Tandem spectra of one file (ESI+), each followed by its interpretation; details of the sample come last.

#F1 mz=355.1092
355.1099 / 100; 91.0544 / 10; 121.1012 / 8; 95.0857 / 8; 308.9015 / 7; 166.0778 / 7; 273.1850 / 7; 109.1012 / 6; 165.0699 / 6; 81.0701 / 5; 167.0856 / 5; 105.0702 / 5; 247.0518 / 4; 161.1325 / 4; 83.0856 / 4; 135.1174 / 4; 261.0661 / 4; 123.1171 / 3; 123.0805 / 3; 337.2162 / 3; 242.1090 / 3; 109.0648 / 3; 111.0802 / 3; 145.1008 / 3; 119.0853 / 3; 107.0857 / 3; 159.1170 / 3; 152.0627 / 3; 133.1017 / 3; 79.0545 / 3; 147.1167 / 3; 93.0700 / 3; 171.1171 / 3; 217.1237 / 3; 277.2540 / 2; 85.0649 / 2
Tentative composition C20H20O4P+. Elutes at 639 s.
Structure candidates for C20H19O4P [M+H]+, most likely first: bis(4-methylphenyl) phenyl phosphate, Cc1ccc(OP(=O)(Oc2ccccc2)Oc2ccc(C)cc2)cc1: 44% | none of these: 56%
Peak formulas, by exact mass: m/z 355.1099 C20H20O4P+ precursor | m/z 247.0518 C13H12O3P+ | m/z 242.1090 C19H14+• | m/z 171.1171 C13H15+ | m/z 167.0856 C13H11+ | m/z 166.0778 C13H10+• | m/z 165.0699 C13H9+ | m/z 159.1170 C12H15+ | m/z 152.0627 C12H8+• | m/z 147.1167 C11H15+ | m/z 145.1008 C11H13+ | m/z 135.1174 C10H15+ | m/z 133.1017 C10H13+ | m/z 123.0805 C8H11O+ | m/z 121.1012 C9H13+ | m/z 119.0853 C9H11+ | m/z 111.0802 C7H11O+ | m/z 109.1012 C8H13+ | m/z 109.0648 C7H9O+ | m/z 107.0857 C8H11+ | m/z 105.0702 C8H9+ | m/z 95.0857 C7H11+ | m/z 93.0700 C7H9+ | m/z 91.0544 C7H7+ | m/z 85.0649 C5H9O+ | m/z 83.0856 C6H11+ | m/z 81.0701 C6H9+ | m/z 79.0545 C6H7+

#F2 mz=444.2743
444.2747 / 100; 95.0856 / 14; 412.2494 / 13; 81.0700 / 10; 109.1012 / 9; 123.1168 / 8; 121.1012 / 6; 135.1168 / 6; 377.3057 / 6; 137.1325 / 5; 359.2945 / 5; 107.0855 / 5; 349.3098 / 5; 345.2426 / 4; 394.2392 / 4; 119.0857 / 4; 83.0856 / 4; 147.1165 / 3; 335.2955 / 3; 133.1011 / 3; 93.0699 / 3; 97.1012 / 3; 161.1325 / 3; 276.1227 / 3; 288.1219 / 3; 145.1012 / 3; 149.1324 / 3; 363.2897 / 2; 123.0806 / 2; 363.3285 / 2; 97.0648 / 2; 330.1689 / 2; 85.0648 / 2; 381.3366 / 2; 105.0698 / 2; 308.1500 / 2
Tentative composition C26H38NO5+. Elutes at 660 s.
Peak formulas, by exact mass: m/z 444.2747 C26H38NO5+ precursor | m/z 412.2494 C25H34NO4+ loss of CH4O | m/z 394.2392 C25H32NO3+ loss of CH6O2 | m/z 345.2426 C22H33O3+ loss of C4H5NO2 | m/z 308.1500 C16H22NO5+ | m/z 276.1227 C15H18NO4+ | m/z 161.1325 C12H17+ | m/z 149.1324 C11H17+ | m/z 147.1165 C11H15+ | m/z 145.1012 C11H13+ | m/z 137.1325 C10H17+ | m/z 135.1168 C10H15+ | m/z 133.1011 C10H13+ | m/z 123.1168 C9H15+ | m/z 123.0806 C8H11O+ | m/z 121.1012 C9H13+ | m/z 119.0857 C9H11+ | m/z 109.1012 C8H13+ | m/z 107.0855 C8H11+ | m/z 105.0698 C8H9+ | m/z 97.1012 C7H13+ | m/z 97.0648 C6H9O+ | m/z 95.0856 C7H11+ | m/z 93.0699 C7H9+ | m/z 85.0648 C5H9O+ | m/z 83.0856 C6H11+ | m/z 81.0700 C6H9+

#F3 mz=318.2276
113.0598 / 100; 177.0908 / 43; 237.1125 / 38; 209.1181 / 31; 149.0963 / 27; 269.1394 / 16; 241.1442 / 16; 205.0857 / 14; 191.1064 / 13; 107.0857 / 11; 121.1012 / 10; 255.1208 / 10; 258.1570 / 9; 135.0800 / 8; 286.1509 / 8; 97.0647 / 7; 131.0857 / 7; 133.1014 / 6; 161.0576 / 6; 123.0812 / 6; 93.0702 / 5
Tentative composition C16H32NO5+. Elutes at 550 s.
Peak formulas, by exact mass: m/z 241.1442 C13H21O4+ loss of C3H11NO | m/z 149.0963 C10H13O+ | m/z 135.0800 C9H11O+ | m/z 133.1014 C10H13+ | m/z 131.0857 C10H11+ | m/z 123.0812 C8H11O+ | m/z 121.1012 C9H13+ | m/z 113.0598 C6H9O2+ | m/z 107.0857 C8H11+ | m/z 97.0647 C6H9O+ | m/z 93.0702 C7H9+

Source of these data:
Source given for the study: environmental samples
Instrument: Q Exactive
Preparation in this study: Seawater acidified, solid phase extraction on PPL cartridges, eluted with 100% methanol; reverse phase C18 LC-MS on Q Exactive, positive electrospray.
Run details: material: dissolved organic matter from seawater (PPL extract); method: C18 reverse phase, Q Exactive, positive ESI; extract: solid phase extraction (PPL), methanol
Data set: Lab ETNP 2017 and 2018
